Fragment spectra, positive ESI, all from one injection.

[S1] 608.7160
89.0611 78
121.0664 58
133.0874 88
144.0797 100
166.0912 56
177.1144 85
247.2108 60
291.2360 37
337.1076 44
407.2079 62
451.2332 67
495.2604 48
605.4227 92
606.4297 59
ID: Small ions: 89.0611 C4H9O2+. No confident formula. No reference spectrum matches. Retention 414 s.

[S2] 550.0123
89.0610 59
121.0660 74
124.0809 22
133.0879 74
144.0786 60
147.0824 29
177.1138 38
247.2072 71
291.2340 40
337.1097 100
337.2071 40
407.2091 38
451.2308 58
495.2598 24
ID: Small ions: 89.0610 C4H9O2+. No confident formula. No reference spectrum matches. Retention 415 s.

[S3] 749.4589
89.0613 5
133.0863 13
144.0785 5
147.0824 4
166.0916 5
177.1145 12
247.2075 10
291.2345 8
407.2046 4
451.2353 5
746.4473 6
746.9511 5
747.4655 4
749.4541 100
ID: Small ions: 89.0613 C4H9O2+. No confident formula. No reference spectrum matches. Retention 417 s.

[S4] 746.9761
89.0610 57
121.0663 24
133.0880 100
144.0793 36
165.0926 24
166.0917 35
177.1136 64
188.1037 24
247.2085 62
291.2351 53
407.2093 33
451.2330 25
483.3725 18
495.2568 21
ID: Small ions: 89.0610 C4H9O2+. No confident formula. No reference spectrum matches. Retention 417 s.

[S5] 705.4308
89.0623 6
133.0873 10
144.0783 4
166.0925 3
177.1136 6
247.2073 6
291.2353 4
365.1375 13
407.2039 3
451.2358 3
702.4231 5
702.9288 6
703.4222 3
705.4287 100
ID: No confident formula. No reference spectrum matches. Retention 418 s.

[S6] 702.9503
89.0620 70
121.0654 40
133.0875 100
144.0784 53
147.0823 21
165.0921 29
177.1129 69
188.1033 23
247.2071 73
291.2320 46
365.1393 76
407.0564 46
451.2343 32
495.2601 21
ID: Small ions: 89.0620 C4H9O2+. No confident formula. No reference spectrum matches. Retention 418 s.

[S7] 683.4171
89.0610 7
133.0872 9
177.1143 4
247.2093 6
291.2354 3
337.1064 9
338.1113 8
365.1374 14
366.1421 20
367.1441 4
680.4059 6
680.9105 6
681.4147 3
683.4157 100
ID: Small ions: 89.0610 C4H9O2+. No confident formula. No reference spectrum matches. Retention 419 s.

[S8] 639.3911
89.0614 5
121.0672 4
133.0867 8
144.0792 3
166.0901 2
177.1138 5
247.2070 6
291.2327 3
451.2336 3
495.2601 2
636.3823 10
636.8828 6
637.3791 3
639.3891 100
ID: Small ions: 89.0614 C4H9O2+. No confident formula. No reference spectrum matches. Retention 420 s.

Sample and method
Organism or sample type: Homo sapiens
Mass spectrometer: maXis
Preparation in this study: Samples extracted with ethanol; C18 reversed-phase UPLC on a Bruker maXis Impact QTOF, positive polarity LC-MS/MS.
Material: feces
Method: C18 RP-UPLC maXis Impact positive mode
Clinical group: healthy late preterm infant
Accession: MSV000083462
